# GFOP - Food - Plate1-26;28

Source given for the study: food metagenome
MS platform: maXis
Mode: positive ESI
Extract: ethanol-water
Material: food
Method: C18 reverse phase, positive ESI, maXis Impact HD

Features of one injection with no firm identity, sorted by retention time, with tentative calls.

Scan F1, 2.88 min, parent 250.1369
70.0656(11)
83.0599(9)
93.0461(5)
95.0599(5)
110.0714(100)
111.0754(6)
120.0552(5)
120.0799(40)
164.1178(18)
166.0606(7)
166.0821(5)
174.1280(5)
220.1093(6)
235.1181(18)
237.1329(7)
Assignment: Low-mass fragments fit 164.1178 C9H14N3+, 110.0714 C5H8N3+, 95.0599 C5H7N2+, 83.0599 C4H7N2+, 70.0656 C4H8N+. Commonly read as 110.0714 (histidine immonium), though other structures fit. Formula: undetermined. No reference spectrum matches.

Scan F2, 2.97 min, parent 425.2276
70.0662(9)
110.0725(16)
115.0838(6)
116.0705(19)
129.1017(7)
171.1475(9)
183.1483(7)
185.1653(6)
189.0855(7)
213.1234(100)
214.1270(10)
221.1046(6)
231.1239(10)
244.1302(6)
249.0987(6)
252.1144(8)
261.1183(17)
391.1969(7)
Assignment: Low-mass fragments fit 116.0705 C5H10NO2+. Formula: undetermined. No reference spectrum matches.

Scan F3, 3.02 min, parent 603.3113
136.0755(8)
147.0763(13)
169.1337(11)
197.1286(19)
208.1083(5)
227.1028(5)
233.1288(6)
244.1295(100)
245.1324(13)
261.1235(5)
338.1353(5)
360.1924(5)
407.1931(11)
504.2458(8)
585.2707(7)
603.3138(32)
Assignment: [M+H]+ of C29H42N6O8; probably CC(C)C(N)C(=O)N1CCCC1C(=O)NC(Cc1ccc(O)cc1)C(=O)N1CCCC1C(=O)NC(CCC(N)=O)C(=O)O or a near isomer. Likely class: Polypeptides.
Structure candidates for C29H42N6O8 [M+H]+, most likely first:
- CC(C)C(N)C(=O)N1CCCC1C(=O)NC(Cc1ccc(O)cc1)C(=O)N1CCCC1C(=O)NC(CCC(N)=O)C(=O)O 77%
- other 23%
Peak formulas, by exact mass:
- 136.0755 C8H10NO+
- 147.0763 C5H11N2O3+
- 169.1337 C9H17N2O+
- 197.1286 C10H17N2O2+
- 208.1083 C10H14N3O2+
- 233.1288 C13H17N2O2+
- 244.1295 C10H18N3O4+
- 261.1235 C14H17N2O3+
- 338.1353 C15H20N3O6+
- 360.1924 C19H26N3O4+
- 407.1931 C19H27N4O6+
- 504.2458 C24H34N5O7+ loss of C5H9NO
- 603.3138 precursor

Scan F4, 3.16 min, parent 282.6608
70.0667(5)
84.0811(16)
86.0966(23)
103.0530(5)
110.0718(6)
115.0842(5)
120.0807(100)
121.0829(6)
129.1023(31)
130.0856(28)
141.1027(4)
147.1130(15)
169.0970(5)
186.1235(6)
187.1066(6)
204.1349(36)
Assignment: Formula: undetermined. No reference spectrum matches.

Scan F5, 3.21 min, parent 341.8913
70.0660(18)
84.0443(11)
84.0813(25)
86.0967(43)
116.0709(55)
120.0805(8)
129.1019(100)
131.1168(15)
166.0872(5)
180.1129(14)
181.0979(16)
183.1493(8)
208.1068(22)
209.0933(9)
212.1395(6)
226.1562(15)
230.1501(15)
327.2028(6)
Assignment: Low-mass fragments fit 129.1019 C6H13N2O+, 120.0805 C8H10N+, 116.0709 C5H10NO2+, 86.0967 C5H12N+, 84.0813 C5H10N+, 84.0443 C4H6NO+. Commonly read as 86.0967 (leucine or isoleucine immonium), 84.0813 (lysine or pipecolate immonium), though other structures fit. Formula: undetermined. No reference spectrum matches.

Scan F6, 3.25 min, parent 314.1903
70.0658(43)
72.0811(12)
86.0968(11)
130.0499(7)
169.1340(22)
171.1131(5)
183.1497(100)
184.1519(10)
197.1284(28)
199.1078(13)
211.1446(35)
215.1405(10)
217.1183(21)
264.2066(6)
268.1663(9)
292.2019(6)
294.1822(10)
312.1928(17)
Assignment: Low-mass fragments fit 171.1131 C8H15N2O2+, 169.1340 C9H17N2O+, 86.0968 C5H12N+, 72.0811 C4H10N+. Formula: undetermined. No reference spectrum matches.

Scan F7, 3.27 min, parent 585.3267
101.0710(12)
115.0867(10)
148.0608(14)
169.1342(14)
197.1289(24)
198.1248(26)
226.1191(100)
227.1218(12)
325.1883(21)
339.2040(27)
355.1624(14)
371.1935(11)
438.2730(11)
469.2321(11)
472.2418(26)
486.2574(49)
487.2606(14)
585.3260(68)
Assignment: [M+H]+ of C26H44N6O9; a weak lead is CC(C)CC(NC(=O)C(CCC(N)=O)NC(=O)C1CCCN1C(=O)C(N)C(C)C)C(=O)NC(CCC(=O)O)C(=O)O or something close to it. Likely class: Polypeptides.
Structure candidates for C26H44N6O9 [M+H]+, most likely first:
- CC(C)CC(NC(=O)C(CCC(N)=O)NC(=O)C1CCCN1C(=O)C(N)C(C)C)C(=O)NC(CCC(=O)O)C(=O)O 22%
- CCC(C)C(NC(=O)C(CCC(N)=O)NC(=O)C1CCCN1C(=O)C(N)C(C)C)C(=O)NC(CCC(=O)O)C(=O)O (in silico) 4%
- other 74%
Peak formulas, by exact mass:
- 101.0710 C4H9N2O+
- 115.0867 C5H11N2O+
- 169.1342 C9H17N2O+
- 197.1289 C10H17N2O2+
- 226.1191 C10H16N3O3+
- 325.1883 C17H27NO5+•
- 339.2040 C18H29NO5+•
- 585.3260 precursor

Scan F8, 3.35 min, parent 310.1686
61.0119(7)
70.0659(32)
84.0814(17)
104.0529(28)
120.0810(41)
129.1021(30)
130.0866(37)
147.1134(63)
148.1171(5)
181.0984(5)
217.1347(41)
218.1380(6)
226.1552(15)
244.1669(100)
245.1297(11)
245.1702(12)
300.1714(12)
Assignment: Low-mass fragments fit 130.0866 C6H12NO2+, 129.1021 C6H13N2O+, 120.0810 C8H10N+, 84.0814 C5H10N+. Commonly read as 120.0810 (phenylalanine immonium), 84.0814 (lysine or pipecolate immonium), though other structures fit. Formula: undetermined. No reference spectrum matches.

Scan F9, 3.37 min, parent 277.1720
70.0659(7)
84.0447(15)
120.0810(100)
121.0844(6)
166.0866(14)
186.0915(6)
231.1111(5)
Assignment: Low-mass fragments fit 120.0810 C8H10N+. Commonly read as 120.0810 (phenylalanine immonium), though other structures fit. Formula: undetermined. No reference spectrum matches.

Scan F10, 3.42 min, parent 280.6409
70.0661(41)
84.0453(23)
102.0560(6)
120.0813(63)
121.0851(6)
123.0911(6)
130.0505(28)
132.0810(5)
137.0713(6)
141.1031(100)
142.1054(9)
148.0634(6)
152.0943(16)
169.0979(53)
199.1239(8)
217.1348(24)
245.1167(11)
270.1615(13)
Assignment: Formula: undetermined. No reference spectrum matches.

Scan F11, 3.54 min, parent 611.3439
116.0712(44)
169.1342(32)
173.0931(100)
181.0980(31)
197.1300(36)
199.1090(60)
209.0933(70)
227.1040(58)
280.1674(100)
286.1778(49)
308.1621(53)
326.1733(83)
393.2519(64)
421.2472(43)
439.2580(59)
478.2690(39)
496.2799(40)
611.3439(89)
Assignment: Low-mass fragments fit 116.0712 C5H10NO2+. Formula: undetermined. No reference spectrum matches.

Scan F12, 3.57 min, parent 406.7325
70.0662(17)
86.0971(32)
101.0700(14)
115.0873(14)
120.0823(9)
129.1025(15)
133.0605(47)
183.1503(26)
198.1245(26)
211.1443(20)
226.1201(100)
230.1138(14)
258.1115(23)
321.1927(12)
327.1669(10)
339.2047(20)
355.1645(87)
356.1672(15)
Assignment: Low-mass fragments fit 129.1025 C6H13N2O+. Formula: undetermined. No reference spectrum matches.

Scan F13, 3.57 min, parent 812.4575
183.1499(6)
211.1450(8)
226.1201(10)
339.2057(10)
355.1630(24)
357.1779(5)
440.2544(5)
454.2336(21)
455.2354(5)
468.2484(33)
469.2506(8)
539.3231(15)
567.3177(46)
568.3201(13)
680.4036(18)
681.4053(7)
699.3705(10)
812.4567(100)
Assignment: Formula: undetermined. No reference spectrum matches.

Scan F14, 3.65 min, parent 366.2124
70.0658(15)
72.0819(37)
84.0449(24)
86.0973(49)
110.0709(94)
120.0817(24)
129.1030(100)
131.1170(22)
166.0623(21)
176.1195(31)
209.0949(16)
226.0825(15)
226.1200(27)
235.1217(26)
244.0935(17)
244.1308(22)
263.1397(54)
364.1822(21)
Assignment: Low-mass fragments fit 110.0709 C5H8N3+, 84.0449 C4H6NO+. Commonly read as 110.0709 (histidine immonium), 84.0449 (glutamate or glutamine fragment), though other structures fit. Formula: undetermined. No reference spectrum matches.

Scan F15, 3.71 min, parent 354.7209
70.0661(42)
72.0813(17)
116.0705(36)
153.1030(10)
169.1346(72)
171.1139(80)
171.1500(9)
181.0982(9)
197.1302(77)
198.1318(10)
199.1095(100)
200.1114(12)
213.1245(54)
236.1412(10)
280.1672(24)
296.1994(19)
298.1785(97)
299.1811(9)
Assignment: Low-mass fragments fit 116.0705 C5H10NO2+, 72.0813 C4H10N+. Formula: undetermined. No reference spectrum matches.

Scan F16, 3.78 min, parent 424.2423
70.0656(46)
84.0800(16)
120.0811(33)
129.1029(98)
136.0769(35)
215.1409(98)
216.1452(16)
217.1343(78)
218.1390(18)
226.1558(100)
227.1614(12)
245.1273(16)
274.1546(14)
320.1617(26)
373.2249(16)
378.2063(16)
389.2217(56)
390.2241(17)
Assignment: Low-mass fragments fit 120.0811 C8H10N+, 84.0800 C5H10N+, 70.0656 C4H8N+. Commonly read as 120.0811 (phenylalanine immonium), 84.0800 (lysine or pipecolate immonium), 70.0656 (proline immonium), though other structures fit. Formula: undetermined. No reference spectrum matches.

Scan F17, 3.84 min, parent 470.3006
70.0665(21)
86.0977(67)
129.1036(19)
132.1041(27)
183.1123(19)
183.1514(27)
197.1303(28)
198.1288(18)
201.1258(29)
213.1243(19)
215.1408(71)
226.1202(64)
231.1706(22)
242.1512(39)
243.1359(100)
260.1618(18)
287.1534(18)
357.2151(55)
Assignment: Formula: undetermined. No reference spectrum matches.

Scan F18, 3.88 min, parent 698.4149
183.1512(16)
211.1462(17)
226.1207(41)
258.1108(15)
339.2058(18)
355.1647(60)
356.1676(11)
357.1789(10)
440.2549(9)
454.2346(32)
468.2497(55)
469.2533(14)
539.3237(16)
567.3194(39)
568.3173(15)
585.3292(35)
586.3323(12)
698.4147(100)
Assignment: Formula: undetermined. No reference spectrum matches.

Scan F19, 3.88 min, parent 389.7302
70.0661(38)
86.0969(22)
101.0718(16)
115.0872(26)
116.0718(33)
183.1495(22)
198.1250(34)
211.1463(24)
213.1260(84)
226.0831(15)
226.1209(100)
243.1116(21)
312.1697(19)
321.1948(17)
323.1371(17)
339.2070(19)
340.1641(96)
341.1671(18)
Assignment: Low-mass fragments fit 115.0872 C5H11N2O+, 86.0969 C5H12N+. Commonly read as 86.0969 (leucine or isoleucine immonium), though other structures fit. Formula: undetermined. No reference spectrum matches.

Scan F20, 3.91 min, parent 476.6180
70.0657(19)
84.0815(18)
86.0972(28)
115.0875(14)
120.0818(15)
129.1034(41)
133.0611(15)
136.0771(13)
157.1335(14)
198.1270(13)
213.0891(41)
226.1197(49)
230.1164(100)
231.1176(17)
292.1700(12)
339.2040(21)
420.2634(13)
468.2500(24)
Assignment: Low-mass fragments fit 157.1335 C8H17N2O+, 70.0657 C4H8N+. Commonly read as 70.0657 (proline immonium), though other structures fit. Formula: undetermined. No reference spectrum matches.

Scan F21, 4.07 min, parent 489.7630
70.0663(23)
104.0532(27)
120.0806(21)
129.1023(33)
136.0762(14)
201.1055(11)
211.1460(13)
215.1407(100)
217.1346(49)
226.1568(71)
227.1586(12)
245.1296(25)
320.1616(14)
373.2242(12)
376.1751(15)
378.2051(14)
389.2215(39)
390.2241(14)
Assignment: Low-mass fragments fit 136.0762 C8H10NO+, 129.1023 C6H13N2O+, 120.0806 C8H10N+. Commonly read as 120.0806 (phenylalanine immonium), though other structures fit. Formula: undetermined. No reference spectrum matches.

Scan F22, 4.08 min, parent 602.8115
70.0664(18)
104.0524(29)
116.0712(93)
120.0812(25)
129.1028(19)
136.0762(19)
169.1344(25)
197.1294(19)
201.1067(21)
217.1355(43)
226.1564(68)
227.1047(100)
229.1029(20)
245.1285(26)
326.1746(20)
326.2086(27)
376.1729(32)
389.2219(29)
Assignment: Low-mass fragments fit 136.0762 C8H10NO+, 129.1028 C6H13N2O+, 120.0812 C8H10N+, 116.0712 C5H10NO2+. Commonly read as 136.0762 (tyrosine immonium), 120.0812 (phenylalanine immonium), though other structures fit. Formula: undetermined. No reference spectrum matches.

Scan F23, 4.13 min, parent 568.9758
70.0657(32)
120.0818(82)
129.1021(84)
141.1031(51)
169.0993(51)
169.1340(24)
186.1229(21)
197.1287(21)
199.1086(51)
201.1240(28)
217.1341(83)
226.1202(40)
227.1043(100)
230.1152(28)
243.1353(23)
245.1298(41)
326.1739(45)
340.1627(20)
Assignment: Low-mass fragments fit 169.1340 C9H17N2O+, 129.1021 C6H13N2O+, 70.0657 C4H8N+. Commonly read as 70.0657 (proline immonium), though other structures fit. Formula: undetermined. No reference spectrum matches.

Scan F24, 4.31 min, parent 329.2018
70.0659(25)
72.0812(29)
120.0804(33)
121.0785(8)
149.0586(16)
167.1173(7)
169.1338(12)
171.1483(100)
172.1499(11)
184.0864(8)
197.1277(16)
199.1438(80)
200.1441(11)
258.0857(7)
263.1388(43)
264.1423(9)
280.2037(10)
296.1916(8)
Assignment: Low-mass fragments fit 169.1338 C9H17N2O+, 120.0804 C8H10N+, 72.0812 C4H10N+. Commonly read as 120.0804 (phenylalanine immonium), though other structures fit. Formula: undetermined. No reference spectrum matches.

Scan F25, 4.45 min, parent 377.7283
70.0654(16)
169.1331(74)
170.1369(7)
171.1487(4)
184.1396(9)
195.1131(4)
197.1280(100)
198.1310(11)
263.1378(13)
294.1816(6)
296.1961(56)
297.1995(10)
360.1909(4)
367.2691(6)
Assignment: Low-mass fragments fit 169.1331 C9H17N2O+, 70.0654 C4H8N+. Commonly read as 70.0654 (proline immonium), though other structures fit. Formula: undetermined. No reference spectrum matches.
